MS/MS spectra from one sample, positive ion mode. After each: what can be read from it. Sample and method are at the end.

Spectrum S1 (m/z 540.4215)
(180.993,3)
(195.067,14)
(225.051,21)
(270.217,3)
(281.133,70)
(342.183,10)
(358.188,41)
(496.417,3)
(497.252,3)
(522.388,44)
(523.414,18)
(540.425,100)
Best ion formula, uncertain: C31H58NO6+. Eluted at 19.0 min.

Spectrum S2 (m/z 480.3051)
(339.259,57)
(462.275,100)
Ion formula C23H47NO7P+; adduct and structure open. This scan alone may not settle the call. Eluted at 19.1 min.

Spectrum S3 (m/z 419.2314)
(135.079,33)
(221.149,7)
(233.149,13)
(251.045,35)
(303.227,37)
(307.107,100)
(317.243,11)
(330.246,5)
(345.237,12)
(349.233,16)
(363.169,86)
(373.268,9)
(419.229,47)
C24H36O4P+; most likely C24H35O4P as [M+H]+. No structure assigned. Eluted at 19.1 min.
Peaks: 135.079 = C9H11O+; 251.045 = C12H12O4P+; 307.107 = C16H20O4P+; 363.169 = C20H28O4P+ (loss of C4H8); 419.229 = precursor

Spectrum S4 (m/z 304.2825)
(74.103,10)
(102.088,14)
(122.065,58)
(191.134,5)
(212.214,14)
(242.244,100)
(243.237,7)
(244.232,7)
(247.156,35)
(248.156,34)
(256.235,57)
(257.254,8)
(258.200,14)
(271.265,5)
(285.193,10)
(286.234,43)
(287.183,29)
Best ion formula, uncertain: C17H38NO3+. This scan alone may not settle the call. Some main peaks are unassigned, so the spectrum may be mixed. Eluted at 19.2 min.

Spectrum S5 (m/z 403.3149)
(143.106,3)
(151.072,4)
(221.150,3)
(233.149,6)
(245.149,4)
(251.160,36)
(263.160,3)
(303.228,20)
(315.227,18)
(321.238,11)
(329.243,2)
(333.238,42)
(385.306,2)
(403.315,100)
Small ions: 143.106 C8H15O2+. No confident formula. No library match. Eluted at 19.2 min.

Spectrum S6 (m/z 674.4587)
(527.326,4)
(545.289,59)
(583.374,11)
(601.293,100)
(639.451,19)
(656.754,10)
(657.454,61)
Best ion formula, uncertain: C39H64NO8+. This scan alone may not settle the call. Some main peaks are unassigned, so the spectrum may be mixed. Eluted at 19.3 min.

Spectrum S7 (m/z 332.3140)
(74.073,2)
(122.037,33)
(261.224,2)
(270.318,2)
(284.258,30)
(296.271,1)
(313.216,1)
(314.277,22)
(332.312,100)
Best ion formula, uncertain: C19H42NO3+. This scan alone may not settle the call. Eluted at 19.3 min.

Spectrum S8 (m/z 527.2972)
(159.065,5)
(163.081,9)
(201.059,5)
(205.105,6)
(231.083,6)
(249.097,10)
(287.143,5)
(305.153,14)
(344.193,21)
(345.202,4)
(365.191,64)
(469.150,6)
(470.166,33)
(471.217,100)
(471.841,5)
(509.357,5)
Best ion formula, uncertain: C31H43O7+. This scan alone may not settle the call. Some main peaks are unassigned, so the spectrum may be mixed. Eluted at 19.4 min.

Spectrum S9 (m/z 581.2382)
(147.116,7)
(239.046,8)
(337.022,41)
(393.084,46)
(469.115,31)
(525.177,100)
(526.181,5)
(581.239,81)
Losses from the precursor: C4H8 to 525.177. Small ions: 147.116 C11H15+. Candidate ion formulas, none certain: C23H42NaO15+ (score 0.18, explains 95%). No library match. Eluted at 19.4 min.

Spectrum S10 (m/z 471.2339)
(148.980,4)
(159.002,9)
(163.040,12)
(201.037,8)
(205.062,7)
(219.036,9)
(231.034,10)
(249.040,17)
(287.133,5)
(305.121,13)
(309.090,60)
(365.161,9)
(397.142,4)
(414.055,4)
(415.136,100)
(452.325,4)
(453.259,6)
Ion formula C27H35O7+; adduct and structure open. This scan alone may not settle the call. Some main peaks are unassigned, so the spectrum may be mixed. Eluted at 19.4 min.

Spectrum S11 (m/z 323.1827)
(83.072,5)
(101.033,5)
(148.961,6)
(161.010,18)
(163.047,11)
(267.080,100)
Best ion formula, uncertain: C18H27O5+. This scan alone may not settle the call. Some main peaks are unassigned, so the spectrum may be mixed. Eluted at 19.5 min.

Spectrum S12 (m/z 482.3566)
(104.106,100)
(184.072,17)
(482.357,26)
Probably LPC O-16:0, C24H52NO6P, as [M+H]+. Eluted at 19.5 min.
Peaks: 104.106 = C5H14NO+; 184.072 = C5H15NO4P+; 482.357 = precursor

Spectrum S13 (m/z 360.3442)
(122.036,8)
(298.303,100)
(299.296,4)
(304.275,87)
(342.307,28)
Best ion formula, uncertain: C21H46NO3+. This scan alone may not settle the call. Eluted at 19.6 min.

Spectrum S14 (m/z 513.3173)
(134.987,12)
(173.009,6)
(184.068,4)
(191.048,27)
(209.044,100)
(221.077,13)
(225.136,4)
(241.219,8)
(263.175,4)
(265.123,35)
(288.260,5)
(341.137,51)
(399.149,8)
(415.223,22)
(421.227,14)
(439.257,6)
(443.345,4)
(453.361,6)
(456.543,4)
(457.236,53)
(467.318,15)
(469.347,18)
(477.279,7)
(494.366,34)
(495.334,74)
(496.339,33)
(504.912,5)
Best ion formula, uncertain: C31H45O6+. Eluted at 19.6 min.

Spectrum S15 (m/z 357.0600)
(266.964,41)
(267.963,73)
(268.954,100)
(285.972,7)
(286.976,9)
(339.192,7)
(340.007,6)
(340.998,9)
Reads as inorganic or metal-containing ion. This scan alone may not settle the call. Eluted at 19.7 min.

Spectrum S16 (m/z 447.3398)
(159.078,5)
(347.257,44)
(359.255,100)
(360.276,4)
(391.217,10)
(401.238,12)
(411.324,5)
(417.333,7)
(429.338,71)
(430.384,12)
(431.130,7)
Best ion formula, uncertain: C26H48NaO4+. This scan alone may not settle the call. Eluted at 19.8 min.

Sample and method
Source: Homo sapiens
Mass spectrometer: LTQ Orbitrap Velos
Preparation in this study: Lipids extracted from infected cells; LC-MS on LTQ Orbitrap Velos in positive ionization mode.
Study design: Lipidomics of human 2B4 cells mock-infected or infected with icSARS-CoV or the icSARS-CoV delta ORF6 mutant at MOI 5. Cells were harvested over a time course from 0 to 72 h post-infection, with replicates per group.
Time: 0 h post-infection
Strain: 2B4
Material: cells
Method: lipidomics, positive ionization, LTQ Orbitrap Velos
Dose: MOI 5
Treatment: icSARS-CoV infection
Data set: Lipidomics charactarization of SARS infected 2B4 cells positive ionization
